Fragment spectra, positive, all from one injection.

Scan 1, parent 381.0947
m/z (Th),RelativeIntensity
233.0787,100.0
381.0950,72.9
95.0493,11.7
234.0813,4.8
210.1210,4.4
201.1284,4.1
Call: Formula candidates: C14H22O10P+ (score 0.32, explains 95%); C19H18NaO7+ (score 0.11, explains 90%). Small ions: 95.0493 C6H7O+. tR 4.8 min.

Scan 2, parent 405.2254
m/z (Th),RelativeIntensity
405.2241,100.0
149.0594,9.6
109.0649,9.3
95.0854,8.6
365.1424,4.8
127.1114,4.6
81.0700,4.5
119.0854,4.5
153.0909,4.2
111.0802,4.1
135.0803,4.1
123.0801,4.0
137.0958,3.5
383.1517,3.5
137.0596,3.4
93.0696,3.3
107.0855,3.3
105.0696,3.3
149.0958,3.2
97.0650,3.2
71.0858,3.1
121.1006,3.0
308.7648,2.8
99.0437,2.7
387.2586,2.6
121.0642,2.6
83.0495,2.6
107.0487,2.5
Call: Formula candidates: C23H33O6+ (score 0.23, explains 90%). Small ions: 121.1006 C9H13+, 119.0854 C9H11+, 109.0649 C7H9O+, 107.0855 C8H11+, 105.0696 C8H9+, 97.0650 C6H9O+, 95.0854 C7H11+, 93.0696 C7H9+, 83.0495 C5H7O+, 81.0700 C6H9+, 71.0858 C5H11+. tR 4.8 min.

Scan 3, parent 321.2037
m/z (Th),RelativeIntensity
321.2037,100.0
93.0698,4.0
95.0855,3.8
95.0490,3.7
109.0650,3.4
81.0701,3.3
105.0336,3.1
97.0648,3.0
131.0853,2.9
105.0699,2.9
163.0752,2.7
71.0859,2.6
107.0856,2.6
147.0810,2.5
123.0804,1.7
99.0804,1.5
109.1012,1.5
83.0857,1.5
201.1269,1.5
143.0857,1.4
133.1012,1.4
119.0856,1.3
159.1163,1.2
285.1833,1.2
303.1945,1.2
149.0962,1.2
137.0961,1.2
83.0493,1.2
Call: Tentative composition C17H30NaO4+. Another ion of the same compound would help confirm this. Confidence 0.77. tR 4.8 min.
Peaks:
m/z 71.0859 C5H11+
m/z 81.0701 C6H9+
m/z 83.0493 C5H7O+
m/z 83.0857 C6H11+
m/z 93.0698 C7H9+
m/z 95.0490 C6H7O+
m/z 95.0855 C7H11+
m/z 97.0648 C6H9O+
m/z 99.0804 C6H11O+
m/z 105.0336 C7H5O+
m/z 105.0699 C8H9+
m/z 107.0856 C8H11+
m/z 109.0650 C7H9O+
m/z 109.1012 C8H13+
m/z 119.0856 C9H11+
m/z 123.0804 C8H11O+
m/z 131.0853 C10H11+
m/z 133.1012 C10H13+
m/z 137.0961 C9H13O+
m/z 143.0857 C11H11+
m/z 147.0810 C10H11O+
m/z 149.0962 C10H13O+
m/z 159.1163 C12H15+
m/z 163.0752 C10H11O2+
m/z 201.1269 C14H17O+
m/z 303.1945 C17H28NaO3+
m/z 321.2037 C17H30NaO4+ precursor

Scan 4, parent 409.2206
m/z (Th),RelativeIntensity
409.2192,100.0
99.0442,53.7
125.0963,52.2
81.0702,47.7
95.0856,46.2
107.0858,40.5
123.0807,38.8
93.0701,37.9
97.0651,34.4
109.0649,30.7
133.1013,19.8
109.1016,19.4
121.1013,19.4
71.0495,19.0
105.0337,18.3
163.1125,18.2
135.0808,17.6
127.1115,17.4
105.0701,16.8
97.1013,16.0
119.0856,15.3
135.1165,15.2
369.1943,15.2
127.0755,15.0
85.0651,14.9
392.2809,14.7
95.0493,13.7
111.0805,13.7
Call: Small ions: 163.1125 C11H15O+, 135.1165 C10H15+, 135.0808 C9H11O+, 133.1013 C10H13+, 127.0755 C7H11O2+, 125.0963 C8H13O+, 123.0807 C8H11O+, 121.1013 C9H13+, 119.0856 C9H11+, 111.0805 C7H11O+, 109.1016 C8H13+, 109.0649 C7H9O+, 107.0858 C8H11+, 105.0701 C8H9+, 99.0442 C5H7O2+, 97.1013 C7H13+, 97.0651 C6H9O+, 95.0856 C7H11+, 95.0493 C6H7O+, 93.0701 C7H9+, 85.0651 C5H9O+, 81.0702 C6H9+, 71.0495 C4H7O+. tR 4.8 min.

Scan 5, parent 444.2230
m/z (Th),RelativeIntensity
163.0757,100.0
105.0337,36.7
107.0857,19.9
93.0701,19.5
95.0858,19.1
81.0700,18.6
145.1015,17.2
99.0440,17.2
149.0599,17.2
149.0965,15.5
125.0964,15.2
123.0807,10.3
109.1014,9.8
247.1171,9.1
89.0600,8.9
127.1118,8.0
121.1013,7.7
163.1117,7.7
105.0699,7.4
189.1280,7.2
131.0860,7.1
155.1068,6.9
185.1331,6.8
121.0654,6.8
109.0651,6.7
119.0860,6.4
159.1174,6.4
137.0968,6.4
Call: C21H34NO9+; most likely C21H30O9 as [M+NH4]+. No structure assigned. This scan alone may not settle the call. Confidence 0.80. tR 4.9 min.
Peaks:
m/z 81.0700 C6H9+
m/z 89.0600 C4H9O2+
m/z 93.0701 C7H9+
m/z 95.0858 C7H11+
m/z 99.0440 C5H7O2+
m/z 105.0337 C7H5O+
m/z 105.0699 C8H9+
m/z 107.0857 C8H11+
m/z 109.0651 C7H9O+
m/z 109.1014 C8H13+
m/z 119.0860 C9H11+
m/z 121.0654 C8H9O+
m/z 121.1013 C9H13+
m/z 123.0807 C8H11O+
m/z 125.0964 C8H13O+
m/z 127.1118 C8H15O+
m/z 131.0860 C10H11+
m/z 137.0968 C9H13O+
m/z 145.1015 C11H13+
m/z 149.0599 C9H9O2+
m/z 149.0965 C10H13O+
m/z 155.1068 C9H15O2+
m/z 159.1174 C12H15+
m/z 163.0757 C10H11O2+
m/z 163.1117 C11H15O+
m/z 185.1331 C14H17+
m/z 189.1280 C13H17O+
m/z 247.1171 C11H19O6+

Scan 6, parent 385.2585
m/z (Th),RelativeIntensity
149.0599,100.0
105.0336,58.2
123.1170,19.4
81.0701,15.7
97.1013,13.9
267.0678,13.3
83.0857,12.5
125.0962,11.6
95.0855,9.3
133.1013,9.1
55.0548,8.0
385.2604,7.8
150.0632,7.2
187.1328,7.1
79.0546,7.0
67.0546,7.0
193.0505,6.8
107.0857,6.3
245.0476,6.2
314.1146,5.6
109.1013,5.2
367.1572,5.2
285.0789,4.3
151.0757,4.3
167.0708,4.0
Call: Tentative composition C21H37O6+. Another ion of the same compound would help confirm this. Confidence 0.77. tR 4.9 min.
Peaks:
m/z 55.0548 C4H7+
m/z 67.0546 C5H7+
m/z 79.0546 C6H7+
m/z 81.0701 C6H9+
m/z 83.0857 C6H11+
m/z 95.0855 C7H11+
m/z 97.1013 C7H13+
m/z 105.0336 C7H5O+
m/z 107.0857 C8H11+
m/z 109.1013 C8H13+
m/z 123.1170 C9H15+
m/z 125.0962 C8H13O+
m/z 133.1013 C10H13+
m/z 149.0599 C9H9O2+
m/z 151.0757 C9H11O2+
m/z 167.0708 C9H11O3+
m/z 187.1328 C10H19O3+
m/z 193.0505 C10H9O4+
m/z 385.2604 C21H37O6+ precursor

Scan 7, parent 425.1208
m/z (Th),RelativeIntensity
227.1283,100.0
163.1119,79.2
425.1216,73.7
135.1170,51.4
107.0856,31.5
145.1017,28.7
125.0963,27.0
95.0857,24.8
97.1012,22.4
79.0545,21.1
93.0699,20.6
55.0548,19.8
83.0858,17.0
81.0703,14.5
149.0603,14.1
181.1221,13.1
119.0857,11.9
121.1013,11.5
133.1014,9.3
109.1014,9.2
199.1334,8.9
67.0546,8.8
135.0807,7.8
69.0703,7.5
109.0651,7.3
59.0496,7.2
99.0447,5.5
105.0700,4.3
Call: Formula candidates: C16H26O11P+ (score 0.51, explains 100%); C23H21O8+ (score 0.16, explains 100%); C21H22NaO8+ (score 0.13, explains 100%). Assuming C16H26O11P+: peaks explained: 227.1283 C12H19O4+, 199.1334 C11H19O3+, 181.1221 C11H17O2+, 163.1119 C11H15O+, 149.0603 C9H9O2+, 145.1017 C11H13+, 135.1170 C10H15+, 135.0807 C9H11O+, 133.1014 C10H13+, 125.0963 C8H13O+, 121.1013 C9H13+, 119.0857 C9H11+, 109.1014 C8H13+, 109.0651 C7H9O+, 107.0856 C8H11+, 105.0700 C8H9+, 99.0447 C5H7O2+, 97.1012 C7H13+, 95.0857 C7H11+, 93.0699 C7H9+, 83.0858 C6H11+, 81.0703 C6H9+, 79.0545 C6H7+, 69.0703 C5H9+, 67.0546 C5H7+, 59.0496 C3H7O+, 55.0548 C4H7+. tR 4.9 min.

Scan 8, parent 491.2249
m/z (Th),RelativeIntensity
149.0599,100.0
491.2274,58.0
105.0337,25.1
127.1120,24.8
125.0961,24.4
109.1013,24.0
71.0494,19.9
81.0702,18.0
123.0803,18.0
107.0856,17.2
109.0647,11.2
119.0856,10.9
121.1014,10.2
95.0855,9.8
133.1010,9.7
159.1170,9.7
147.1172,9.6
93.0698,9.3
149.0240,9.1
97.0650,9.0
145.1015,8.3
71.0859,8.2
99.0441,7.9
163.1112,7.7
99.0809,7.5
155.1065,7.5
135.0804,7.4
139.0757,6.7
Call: Formula candidates: C26H35O9+ (score 0.20, explains 100%). Small ions: 159.1170 C12H15+, 147.1172 C11H15+, 145.1015 C11H13+, 135.0804 C9H11O+, 133.1010 C10H13+, 127.1120 C8H15O+, 125.0961 C8H13O+, 121.1014 C9H13+, 119.0856 C9H11+, 109.1013 C8H13+, 109.0647 C7H9O+, 107.0856 C8H11+, 99.0809 C6H11O+, 99.0441 C5H7O2+, 97.0650 C6H9O+, 95.0855 C7H11+, 93.0698 C7H9+, 81.0702 C6H9+, 71.0859 C5H11+, 71.0494 C4H7O+. tR 4.9 min.

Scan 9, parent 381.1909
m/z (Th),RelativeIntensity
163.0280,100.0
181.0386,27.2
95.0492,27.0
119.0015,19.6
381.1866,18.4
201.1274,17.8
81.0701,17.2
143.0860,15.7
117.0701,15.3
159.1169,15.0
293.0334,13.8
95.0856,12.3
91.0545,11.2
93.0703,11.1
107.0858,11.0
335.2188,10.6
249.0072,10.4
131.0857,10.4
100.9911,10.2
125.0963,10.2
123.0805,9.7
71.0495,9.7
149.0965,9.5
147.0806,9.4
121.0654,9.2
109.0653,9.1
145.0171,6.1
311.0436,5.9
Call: C20H29O7+; most likely C20H28O7 as [M+H]+. No structure assigned. tR 4.9 min.

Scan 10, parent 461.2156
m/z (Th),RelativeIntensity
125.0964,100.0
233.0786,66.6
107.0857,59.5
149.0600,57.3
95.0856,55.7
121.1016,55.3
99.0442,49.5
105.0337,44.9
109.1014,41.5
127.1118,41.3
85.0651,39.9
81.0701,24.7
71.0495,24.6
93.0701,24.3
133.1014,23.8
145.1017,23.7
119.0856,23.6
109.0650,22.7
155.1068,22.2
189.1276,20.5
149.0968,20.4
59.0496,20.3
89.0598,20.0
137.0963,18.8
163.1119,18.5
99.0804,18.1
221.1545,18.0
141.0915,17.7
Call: Small ions: 163.1119 C11H15O+, 155.1068 C9H15O2+, 149.0968 C10H13O+, 145.1017 C11H13+, 141.0915 C8H13O2+, 137.0963 C9H13O+, 133.1014 C10H13+, 127.1118 C8H15O+, 125.0964 C8H13O+, 121.1016 C9H13+, 119.0856 C9H11+, 109.1014 C8H13+, 109.0650 C7H9O+, 107.0857 C8H11+, 99.0804 C6H11O+, 99.0442 C5H7O2+, 95.0856 C7H11+, 93.0701 C7H9+, 89.0598 C4H9O2+, 85.0651 C5H9O+, 81.0701 C6H9+, 71.0495 C4H7O+, 59.0496 C3H7O+. tR 4.9 min.

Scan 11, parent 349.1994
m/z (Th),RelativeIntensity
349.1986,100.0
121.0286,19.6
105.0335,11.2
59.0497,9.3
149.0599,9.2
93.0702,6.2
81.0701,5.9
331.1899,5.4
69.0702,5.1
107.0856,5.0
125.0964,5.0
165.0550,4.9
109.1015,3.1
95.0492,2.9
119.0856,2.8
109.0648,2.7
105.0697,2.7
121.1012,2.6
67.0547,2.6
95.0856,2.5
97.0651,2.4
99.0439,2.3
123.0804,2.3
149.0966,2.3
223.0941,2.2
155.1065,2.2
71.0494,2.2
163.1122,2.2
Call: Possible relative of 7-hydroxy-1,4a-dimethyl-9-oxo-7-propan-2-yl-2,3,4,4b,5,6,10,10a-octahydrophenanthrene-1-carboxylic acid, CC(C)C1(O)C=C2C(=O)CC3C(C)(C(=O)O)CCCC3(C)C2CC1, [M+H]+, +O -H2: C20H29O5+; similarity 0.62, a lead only. Formula candidates: C20H29O5+ (score 0.87, explains 100%). Assuming C20H29O5+: fragments: 331.1899 C20H27O4+, 165.0550 C9H9O3+, 163.1122 C11H15O+, 155.1065 C9H15O2+, 149.0966 C10H13O+, 149.0599 C9H9O2+, 125.0964 C8H13O+, 123.0804 C8H11O+, 121.1012 C9H13+, 121.0286 C7H5O2+, 119.0856 C9H11+, 109.1015 C8H13+, 109.0648 C7H9O+, 107.0856 C8H11+, 105.0697 C8H9+, 105.0335 C7H5O+, 99.0439 C5H7O2+, 97.0651 C6H9O+, 95.0856 C7H11+, 95.0492 C6H7O+, 93.0702 C7H9+, 81.0701 C6H9+, 71.0494 C4H7O+, 69.0702 C5H9+, 67.0547 C5H7+, 59.0497 C3H7O+. Neutral losses: H2O to 331.1899. tR 4.9 min.

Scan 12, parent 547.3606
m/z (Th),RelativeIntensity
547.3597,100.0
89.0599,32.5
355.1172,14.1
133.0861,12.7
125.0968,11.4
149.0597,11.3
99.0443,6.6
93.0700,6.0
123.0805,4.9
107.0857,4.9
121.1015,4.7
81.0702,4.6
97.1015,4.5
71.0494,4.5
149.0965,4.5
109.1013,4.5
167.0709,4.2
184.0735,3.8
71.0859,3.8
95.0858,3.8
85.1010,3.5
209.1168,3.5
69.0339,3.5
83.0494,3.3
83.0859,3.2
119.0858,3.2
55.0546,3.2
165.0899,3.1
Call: Small ions: 167.0709 C9H11O3+, 149.0965 C10H13O+, 133.0861 C6H13O3+, 125.0968 C8H13O+, 123.0805 C8H11O+, 121.1015 C9H13+, 119.0858 C9H11+, 109.1013 C8H13+, 107.0857 C8H11+, 99.0443 C5H7O2+, 97.1015 C7H13+, 95.0858 C7H11+, 93.0700 C7H9+, 89.0599 C4H9O2+, 85.1010 C6H13+, 83.0859 C6H11+, 83.0494 C5H7O+, 81.0702 C6H9+, 71.0859 C5H11+, 71.0494 C4H7O+, 69.0339 C4H5O+, 55.0546 C4H7+. tR 4.9 min.

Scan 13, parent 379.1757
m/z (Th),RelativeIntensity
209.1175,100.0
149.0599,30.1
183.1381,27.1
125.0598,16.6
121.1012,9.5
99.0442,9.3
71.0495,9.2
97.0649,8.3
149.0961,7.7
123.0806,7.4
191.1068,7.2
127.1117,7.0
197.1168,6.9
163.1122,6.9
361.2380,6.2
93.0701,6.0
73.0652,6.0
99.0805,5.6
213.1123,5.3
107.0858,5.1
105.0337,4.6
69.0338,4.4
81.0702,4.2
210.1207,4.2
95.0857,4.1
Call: Formula candidates: C21H23N4O3+ (score 0.45, explains 93%); C20H27O7+ (score 0.33, explains 96%). Small ions: 163.1122 C11H15O+, 149.0961 C10H13O+, 127.1117 C8H15O+, 125.0598 C7H9O2+, 123.0806 C8H11O+, 121.1012 C9H13+, 107.0858 C8H11+, 99.0805 C6H11O+, 99.0442 C5H7O2+, 97.0649 C6H9O+, 93.0701 C7H9+, 73.0652 C4H9O+, 71.0495 C4H7O+. tR 4.9 min.

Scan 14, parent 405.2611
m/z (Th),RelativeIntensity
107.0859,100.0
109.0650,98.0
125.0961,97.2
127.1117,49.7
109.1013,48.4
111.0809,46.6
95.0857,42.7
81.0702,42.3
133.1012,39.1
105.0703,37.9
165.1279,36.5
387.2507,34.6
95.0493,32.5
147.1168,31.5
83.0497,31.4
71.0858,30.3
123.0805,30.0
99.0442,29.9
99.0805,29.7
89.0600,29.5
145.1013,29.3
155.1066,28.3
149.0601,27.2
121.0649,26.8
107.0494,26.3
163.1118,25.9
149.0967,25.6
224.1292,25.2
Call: Formula candidates: C22H38NaO5+ (score 0.30, explains 100%). Neutral losses: H2O to 387.2507. Small ions: 165.1279 C11H17O+, 163.1118 C11H15O+, 155.1066 C9H15O2+, 149.0967 C10H13O+, 147.1168 C11H15+, 145.1013 C11H13+, 133.1012 C10H13+, 127.1117 C8H15O+, 125.0961 C8H13O+, 123.0805 C8H11O+, 121.0649 C8H9O+, 111.0809 C7H11O+, 109.1013 C8H13+, 109.0650 C7H9O+, 107.0859 C8H11+, 107.0494 C7H7O+, 105.0703 C8H9+, 99.0805 C6H11O+, 99.0442 C5H7O2+, 95.0857 C7H11+, 95.0493 C6H7O+, 89.0600 C4H9O2+, 83.0497 C5H7O+, 81.0702 C6H9+, 71.0858 C5H11+. tR 4.9 min.

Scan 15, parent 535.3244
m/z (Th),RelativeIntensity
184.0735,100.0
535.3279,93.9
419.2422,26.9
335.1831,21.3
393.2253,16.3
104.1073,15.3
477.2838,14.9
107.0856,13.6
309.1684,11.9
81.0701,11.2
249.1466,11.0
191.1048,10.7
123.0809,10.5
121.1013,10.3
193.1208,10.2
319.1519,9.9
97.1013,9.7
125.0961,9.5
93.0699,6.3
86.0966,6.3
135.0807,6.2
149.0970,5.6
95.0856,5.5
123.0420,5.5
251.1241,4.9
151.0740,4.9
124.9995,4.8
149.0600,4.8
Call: Small ions: 135.0807 C9H11O+, 125.0961 C8H13O+, 123.0809 C8H11O+, 121.1013 C9H13+, 107.0856 C8H11+, 104.1073 C5H14NO+, 97.1013 C7H13+, 95.0856 C7H11+, 93.0699 C7H9+, 86.0966 C5H12N+, 81.0701 C6H9+. tR 5.0 min.

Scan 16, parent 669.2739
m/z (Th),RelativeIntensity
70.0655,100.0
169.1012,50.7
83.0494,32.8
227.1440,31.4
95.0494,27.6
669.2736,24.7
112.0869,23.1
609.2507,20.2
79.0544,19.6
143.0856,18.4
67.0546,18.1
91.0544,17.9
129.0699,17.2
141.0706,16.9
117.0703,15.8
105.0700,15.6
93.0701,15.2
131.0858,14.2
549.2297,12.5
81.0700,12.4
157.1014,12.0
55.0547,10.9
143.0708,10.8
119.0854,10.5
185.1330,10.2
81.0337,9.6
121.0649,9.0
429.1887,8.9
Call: Small ions: 169.1012 C13H13+, 157.1014 C12H13+, 143.0856 C11H11+, 143.0708 C7H11O3+, 141.0706 C11H9+, 131.0858 C10H11+, 129.0699 C10H9+, 121.0649 C8H9O+, 119.0854 C9H11+, 117.0703 C9H9+, 112.0869 C5H10N3+, 105.0700 C8H9+, 95.0494 C6H7O+, 93.0701 C7H9+, 91.0544 C7H7+, 83.0494 C5H7O+, 81.0700 C6H9+, 81.0337 C5H5O+, 79.0544 C6H7+, 70.0655 C4H8N+, 67.0546 C5H7+, 55.0547 C4H7+. tR 5.0 min.

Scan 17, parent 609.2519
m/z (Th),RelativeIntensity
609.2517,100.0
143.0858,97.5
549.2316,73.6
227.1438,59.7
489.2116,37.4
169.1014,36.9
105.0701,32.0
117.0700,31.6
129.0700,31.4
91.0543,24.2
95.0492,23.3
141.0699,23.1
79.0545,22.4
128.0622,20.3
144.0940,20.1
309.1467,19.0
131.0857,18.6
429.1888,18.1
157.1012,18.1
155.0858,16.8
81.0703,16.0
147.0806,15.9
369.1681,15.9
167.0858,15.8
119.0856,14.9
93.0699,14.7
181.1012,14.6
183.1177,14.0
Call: C28H42NaO13+; most likely C28H42O13 as [M+Na]+. No structure assigned. Confidence 0.85. tR 5.0 min.
Peaks:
m/z 79.0545 C6H7+
m/z 81.0703 C6H9+
m/z 91.0543 C7H7+
m/z 93.0699 C7H9+
m/z 95.0492 C6H7O+
m/z 105.0701 C8H9+
m/z 117.0700 C9H9+
m/z 119.0856 C9H11+
m/z 128.0622 C10H8+•
m/z 129.0700 C10H9+
m/z 131.0857 C10H11+
m/z 141.0699 C11H9+
m/z 143.0858 C11H11+
m/z 144.0940 C11H12+•
m/z 147.0806 C10H11O+
m/z 155.0858 C12H11+
m/z 157.1012 C12H13+
m/z 167.0858 C13H11+
m/z 169.1014 C13H13+
m/z 181.1012 C14H13+
m/z 183.1177 C14H15+
m/z 227.1438 C16H19O+
m/z 309.1467 C18H22NaO3+
m/z 369.1681 C20H26NaO5+
m/z 429.1888 C22H30NaO7+
m/z 549.2316 C26H38NaO11+
m/z 609.2517 C28H42NaO13+ precursor

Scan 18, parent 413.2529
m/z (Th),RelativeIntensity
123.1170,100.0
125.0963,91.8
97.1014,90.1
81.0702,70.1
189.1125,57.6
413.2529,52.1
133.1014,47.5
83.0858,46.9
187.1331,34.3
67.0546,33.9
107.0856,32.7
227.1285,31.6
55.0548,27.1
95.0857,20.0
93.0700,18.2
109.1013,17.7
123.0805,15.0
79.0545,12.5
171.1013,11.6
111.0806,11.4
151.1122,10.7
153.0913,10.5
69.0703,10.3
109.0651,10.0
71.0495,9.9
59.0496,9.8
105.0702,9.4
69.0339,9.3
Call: Tentative composition C22H37O7+. Confidence 0.56. tR 5.0 min.
Peaks:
m/z 55.0548 C4H7+
m/z 59.0496 C3H7O+
m/z 67.0546 C5H7+
m/z 69.0339 C4H5O+
m/z 69.0703 C5H9+
m/z 71.0495 C4H7O+
m/z 79.0545 C6H7+
m/z 81.0702 C6H9+
m/z 83.0858 C6H11+
m/z 93.0700 C7H9+
m/z 95.0857 C7H11+
m/z 97.1014 C7H13+
m/z 105.0702 C8H9+
m/z 107.0856 C8H11+
m/z 109.0651 C7H9O+
m/z 109.1013 C8H13+
m/z 111.0806 C7H11O+
m/z 123.0805 C8H11O+
m/z 123.1170 C9H15+
m/z 125.0963 C8H13O+
m/z 133.1014 C10H13+
m/z 151.1122 C10H15O+
m/z 153.0913 C9H13O2+
m/z 171.1013 C9H15O3+
m/z 187.1331 C10H19O3+
m/z 189.1125 C9H17O4+
m/z 227.1285 C12H19O4+
m/z 413.2529 C22H37O7+ precursor

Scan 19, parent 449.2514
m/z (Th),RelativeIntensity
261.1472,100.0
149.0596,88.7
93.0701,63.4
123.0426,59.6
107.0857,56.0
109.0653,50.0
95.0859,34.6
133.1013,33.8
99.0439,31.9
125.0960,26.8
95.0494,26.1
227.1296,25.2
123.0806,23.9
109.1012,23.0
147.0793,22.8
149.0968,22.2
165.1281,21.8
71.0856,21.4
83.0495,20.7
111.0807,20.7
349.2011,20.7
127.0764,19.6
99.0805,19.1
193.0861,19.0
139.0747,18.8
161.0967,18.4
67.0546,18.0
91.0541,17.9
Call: Small ions: 165.1281 C11H17O+, 149.0968 C10H13O+, 133.1013 C10H13+, 125.0960 C8H13O+, 123.0806 C8H11O+, 111.0807 C7H11O+, 109.1012 C8H13+, 109.0653 C7H9O+, 107.0857 C8H11+, 99.0805 C6H11O+, 95.0859 C7H11+, 95.0494 C6H7O+, 93.0701 C7H9+, 91.0541 C7H7+, 83.0495 C5H7O+, 71.0856 C5H11+, 67.0546 C5H7+. tR 5.0 min.

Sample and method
Instrument: Q Exactive
Sample: method: C18 RP-UHPLC Q Exactive positive; run type: blank
Study: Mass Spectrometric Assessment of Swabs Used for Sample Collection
